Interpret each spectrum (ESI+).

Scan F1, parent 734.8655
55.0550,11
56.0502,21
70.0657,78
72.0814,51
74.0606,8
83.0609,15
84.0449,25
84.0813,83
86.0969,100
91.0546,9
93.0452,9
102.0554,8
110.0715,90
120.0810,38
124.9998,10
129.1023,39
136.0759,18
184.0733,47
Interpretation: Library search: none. No confident formula. Fragments with one fitting formula: 120.0810 C8H10N+, 110.0715 C5H8N3+, 102.0554 C4H8NO2+, 93.0452 C5H5N2+, 91.0546 C7H7+, 86.0969 C5H12N+, 84.0813 C5H10N+, 84.0449 C4H6NO+, 83.0609 C4H7N2+, 74.0606 C3H8NO+, 72.0814 C4H10N+, 70.0657 C4H8N+, 56.0502 C3H6N+, 55.0550 C4H7+. Eluted at 357 s.

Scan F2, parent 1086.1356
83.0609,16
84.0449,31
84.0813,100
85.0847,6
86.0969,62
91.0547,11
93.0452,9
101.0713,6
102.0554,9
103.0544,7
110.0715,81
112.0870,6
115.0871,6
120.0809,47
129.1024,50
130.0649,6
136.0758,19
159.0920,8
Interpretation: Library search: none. No confident formula. Fragments with one fitting formula: 159.0920 C10H11N2+, 130.0649 C9H8N+, 120.0809 C8H10N+, 115.0871 C5H11N2O+, 112.0870 C5H10N3+, 110.0715 C5H8N3+, 103.0544 C8H7+, 102.0554 C4H8NO2+, 101.0713 C4H9N2O+, 93.0452 C5H5N2+, 91.0547 C7H7+, 86.0969 C5H12N+, 84.0813 C5H10N+, 84.0449 C4H6NO+, 83.0609 C4H7N2+. Eluted at 360 s.

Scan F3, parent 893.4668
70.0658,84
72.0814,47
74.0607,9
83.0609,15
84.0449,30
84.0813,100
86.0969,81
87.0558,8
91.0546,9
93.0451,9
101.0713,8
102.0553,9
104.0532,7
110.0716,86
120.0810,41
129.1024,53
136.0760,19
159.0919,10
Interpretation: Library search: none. No confident formula. Fragments with one fitting formula: 159.0919 C10H11N2+, 136.0760 C8H10NO+, 120.0810 C8H10N+, 110.0716 C5H8N3+, 102.0553 C4H8NO2+, 101.0713 C4H9N2O+, 93.0451 C5H5N2+, 91.0546 C7H7+, 87.0558 C3H7N2O+, 86.0969 C5H12N+, 84.0813 C5H10N+, 84.0449 C4H6NO+, 83.0609 C4H7N2+, 74.0607 C3H8NO+, 72.0814 C4H10N+, 70.0658 C4H8N+. Eluted at 362 s.

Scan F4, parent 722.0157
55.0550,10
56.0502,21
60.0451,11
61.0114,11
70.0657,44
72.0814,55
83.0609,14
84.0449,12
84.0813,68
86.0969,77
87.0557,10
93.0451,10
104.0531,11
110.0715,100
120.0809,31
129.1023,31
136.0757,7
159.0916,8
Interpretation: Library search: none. No confident formula. Fragments with one fitting formula: 159.0916 C10H11N2+, 120.0809 C8H10N+, 110.0715 C5H8N3+, 93.0451 C5H5N2+, 87.0557 C3H7N2O+, 86.0969 C5H12N+, 84.0813 C5H10N+, 84.0449 C4H6NO+, 83.0609 C4H7N2+, 72.0814 C4H10N+, 70.0657 C4H8N+, 60.0451 C2H6NO+, 56.0502 C3H6N+, 55.0550 C4H7+. Eluted at 363 s.

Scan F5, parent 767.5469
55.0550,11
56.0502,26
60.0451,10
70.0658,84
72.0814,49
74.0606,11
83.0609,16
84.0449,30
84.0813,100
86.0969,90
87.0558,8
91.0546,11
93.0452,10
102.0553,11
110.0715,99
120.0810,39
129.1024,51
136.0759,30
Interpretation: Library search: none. No confident formula. Fragments with one fitting formula: 120.0810 C8H10N+, 110.0715 C5H8N3+, 102.0553 C4H8NO2+, 93.0452 C5H5N2+, 91.0546 C7H7+, 87.0558 C3H7N2O+, 86.0969 C5H12N+, 84.0813 C5H10N+, 84.0449 C4H6NO+, 83.0609 C4H7N2+, 74.0606 C3H8NO+, 72.0814 C4H10N+, 70.0658 C4H8N+, 60.0451 C2H6NO+, 56.0502 C3H6N+, 55.0550 C4H7+. Eluted at 363 s.

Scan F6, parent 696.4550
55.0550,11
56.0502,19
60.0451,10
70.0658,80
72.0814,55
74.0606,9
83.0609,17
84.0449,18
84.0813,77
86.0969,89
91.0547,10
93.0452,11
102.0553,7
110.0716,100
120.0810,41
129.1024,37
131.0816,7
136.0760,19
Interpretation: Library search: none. No confident formula. Fragments with one fitting formula: 131.0816 C5H11N2O2+, 120.0810 C8H10N+, 110.0716 C5H8N3+, 102.0553 C4H8NO2+, 93.0452 C5H5N2+, 91.0547 C7H7+, 86.0969 C5H12N+, 84.0813 C5H10N+, 84.0449 C4H6NO+, 83.0609 C4H7N2+, 74.0606 C3H8NO+, 72.0814 C4H10N+, 70.0658 C4H8N+, 60.0451 C2H6NO+, 56.0502 C3H6N+, 55.0550 C4H7+. Eluted at 364 s.

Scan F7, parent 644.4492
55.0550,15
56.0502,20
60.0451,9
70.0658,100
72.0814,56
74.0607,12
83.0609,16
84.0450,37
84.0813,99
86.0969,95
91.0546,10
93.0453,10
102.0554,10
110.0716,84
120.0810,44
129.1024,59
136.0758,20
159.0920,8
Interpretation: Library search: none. No confident formula. Fragments with one fitting formula: 159.0920 C10H11N2+, 120.0810 C8H10N+, 110.0716 C5H8N3+, 102.0554 C4H8NO2+, 93.0453 C5H5N2+, 91.0546 C7H7+, 86.0969 C5H12N+, 84.0813 C5H10N+, 84.0450 C4H6NO+, 83.0609 C4H7N2+, 74.0607 C3H8NO+, 72.0814 C4H10N+, 70.0658 C4H8N+, 60.0451 C2H6NO+, 56.0502 C3H6N+, 55.0550 C4H7+. Eluted at 364 s.

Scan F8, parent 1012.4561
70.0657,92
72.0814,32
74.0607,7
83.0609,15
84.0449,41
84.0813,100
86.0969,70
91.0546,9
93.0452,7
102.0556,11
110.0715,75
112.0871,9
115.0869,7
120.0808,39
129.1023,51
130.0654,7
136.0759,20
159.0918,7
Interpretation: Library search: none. No confident formula. Fragments with one fitting formula: 159.0918 C10H11N2+, 130.0654 C9H8N+, 120.0808 C8H10N+, 115.0869 C5H11N2O+, 112.0871 C5H10N3+, 110.0715 C5H8N3+, 102.0556 C4H8NO2+, 93.0452 C5H5N2+, 91.0546 C7H7+, 86.0969 C5H12N+, 84.0813 C5H10N+, 84.0449 C4H6NO+, 83.0609 C4H7N2+, 74.0607 C3H8NO+, 72.0814 C4H10N+, 70.0657 C4H8N+. Eluted at 366 s.

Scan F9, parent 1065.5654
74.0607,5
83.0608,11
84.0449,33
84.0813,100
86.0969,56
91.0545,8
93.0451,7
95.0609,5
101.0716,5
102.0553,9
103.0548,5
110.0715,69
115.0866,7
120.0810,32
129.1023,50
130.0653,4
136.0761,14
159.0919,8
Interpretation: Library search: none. No confident formula. Fragments with one fitting formula: 159.0919 C10H11N2+, 136.0761 C8H10NO+, 120.0810 C8H10N+, 115.0866 C5H11N2O+, 110.0715 C5H8N3+, 102.0553 C4H8NO2+, 101.0716 C4H9N2O+, 93.0451 C5H5N2+, 91.0545 C7H7+, 86.0969 C5H12N+, 84.0813 C5H10N+, 84.0449 C4H6NO+, 83.0608 C4H7N2+, 74.0607 C3H8NO+. Eluted at 366 s.

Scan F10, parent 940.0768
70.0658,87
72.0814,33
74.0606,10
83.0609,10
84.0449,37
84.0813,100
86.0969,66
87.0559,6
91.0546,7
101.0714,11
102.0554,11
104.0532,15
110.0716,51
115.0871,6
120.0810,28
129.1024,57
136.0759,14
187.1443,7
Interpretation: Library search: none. No confident formula. Fragments with one fitting formula: 120.0810 C8H10N+, 115.0871 C5H11N2O+, 110.0716 C5H8N3+, 102.0554 C4H8NO2+, 101.0714 C4H9N2O+, 91.0546 C7H7+, 87.0559 C3H7N2O+, 86.0969 C5H12N+, 84.0813 C5H10N+, 84.0449 C4H6NO+, 83.0609 C4H7N2+, 74.0606 C3H8NO+, 72.0814 C4H10N+, 70.0658 C4H8N+. Eluted at 367 s.

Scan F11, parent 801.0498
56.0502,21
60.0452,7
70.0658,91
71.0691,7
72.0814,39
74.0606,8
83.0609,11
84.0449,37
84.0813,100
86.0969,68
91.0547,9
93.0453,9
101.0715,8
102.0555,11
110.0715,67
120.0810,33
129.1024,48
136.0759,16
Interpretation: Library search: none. No confident formula. Fragments with one fitting formula: 120.0810 C8H10N+, 110.0715 C5H8N3+, 102.0555 C4H8NO2+, 101.0715 C4H9N2O+, 93.0453 C5H5N2+, 91.0547 C7H7+, 86.0969 C5H12N+, 84.0813 C5H10N+, 84.0449 C4H6NO+, 83.0609 C4H7N2+, 74.0606 C3H8NO+, 72.0814 C4H10N+, 70.0658 C4H8N+, 60.0452 C2H6NO+, 56.0502 C3H6N+. Eluted at 368 s.

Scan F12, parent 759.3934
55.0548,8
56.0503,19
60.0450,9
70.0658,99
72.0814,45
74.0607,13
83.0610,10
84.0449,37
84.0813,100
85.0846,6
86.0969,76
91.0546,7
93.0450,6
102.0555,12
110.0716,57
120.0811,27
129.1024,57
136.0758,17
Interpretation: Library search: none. No confident formula. Fragments with one fitting formula: 120.0811 C8H10N+, 110.0716 C5H8N3+, 102.0555 C4H8NO2+, 93.0450 C5H5N2+, 91.0546 C7H7+, 86.0969 C5H12N+, 84.0813 C5H10N+, 84.0449 C4H6NO+, 83.0610 C4H7N2+, 74.0607 C3H8NO+, 72.0814 C4H10N+, 70.0658 C4H8N+, 60.0450 C2H6NO+, 56.0503 C3H6N+, 55.0548 C4H7+. Eluted at 369 s.

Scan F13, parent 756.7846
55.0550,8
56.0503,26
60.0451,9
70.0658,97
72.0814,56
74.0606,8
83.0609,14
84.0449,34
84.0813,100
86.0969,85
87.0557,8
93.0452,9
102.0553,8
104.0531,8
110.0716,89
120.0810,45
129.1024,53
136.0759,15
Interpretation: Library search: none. No confident formula. Fragments with one fitting formula: 120.0810 C8H10N+, 110.0716 C5H8N3+, 102.0553 C4H8NO2+, 93.0452 C5H5N2+, 87.0557 C3H7N2O+, 86.0969 C5H12N+, 84.0813 C5H10N+, 84.0449 C4H6NO+, 83.0609 C4H7N2+, 74.0606 C3H8NO+, 72.0814 C4H10N+, 70.0658 C4H8N+, 60.0451 C2H6NO+, 56.0503 C3H6N+, 55.0550 C4H7+. Eluted at 369 s.

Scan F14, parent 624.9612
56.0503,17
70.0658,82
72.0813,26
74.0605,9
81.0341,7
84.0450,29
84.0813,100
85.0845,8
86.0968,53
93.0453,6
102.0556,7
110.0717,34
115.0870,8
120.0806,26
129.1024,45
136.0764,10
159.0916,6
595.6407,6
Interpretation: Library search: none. No confident formula. Fragments with one fitting formula: 159.0916 C10H11N2+, 136.0764 C8H10NO+, 120.0806 C8H10N+, 115.0870 C5H11N2O+, 102.0556 C4H8NO2+, 93.0453 C5H5N2+, 86.0968 C5H12N+, 84.0813 C5H10N+, 84.0450 C4H6NO+, 81.0341 C5H5O+, 74.0605 C3H8NO+, 72.0813 C4H10N+, 70.0658 C4H8N+, 56.0503 C3H6N+. Eluted at 369 s.

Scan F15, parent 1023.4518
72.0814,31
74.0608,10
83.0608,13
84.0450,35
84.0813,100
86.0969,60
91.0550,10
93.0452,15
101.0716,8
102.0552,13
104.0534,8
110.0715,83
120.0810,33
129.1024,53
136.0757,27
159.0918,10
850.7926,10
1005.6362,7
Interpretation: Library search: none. No confident formula. Fragments with one fitting formula: 159.0918 C10H11N2+, 120.0810 C8H10N+, 110.0715 C5H8N3+, 102.0552 C4H8NO2+, 101.0716 C4H9N2O+, 93.0452 C5H5N2+, 91.0550 C7H7+, 86.0969 C5H12N+, 84.0813 C5H10N+, 84.0450 C4H6NO+, 83.0608 C4H7N2+, 74.0608 C3H8NO+, 72.0814 C4H10N+. Eluted at 370 s.

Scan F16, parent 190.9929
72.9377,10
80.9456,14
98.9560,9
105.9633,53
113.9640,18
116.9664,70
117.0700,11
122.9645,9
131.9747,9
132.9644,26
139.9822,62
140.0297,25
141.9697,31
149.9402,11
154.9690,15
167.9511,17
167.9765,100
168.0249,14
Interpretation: Likely inorganic or metal-containing ion. Eluted at 391 s.

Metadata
Organism: Golden Syrian hamster
Instrument: Q Exactive Plus
Preparation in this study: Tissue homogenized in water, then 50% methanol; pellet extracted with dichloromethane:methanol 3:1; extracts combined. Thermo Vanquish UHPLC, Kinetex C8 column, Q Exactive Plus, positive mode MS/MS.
This injection: treatment: antibiotics; health: infected with Leishmania donovani; method: C8 column, positive mode, Q Exactive Plus; material: spleen
Project: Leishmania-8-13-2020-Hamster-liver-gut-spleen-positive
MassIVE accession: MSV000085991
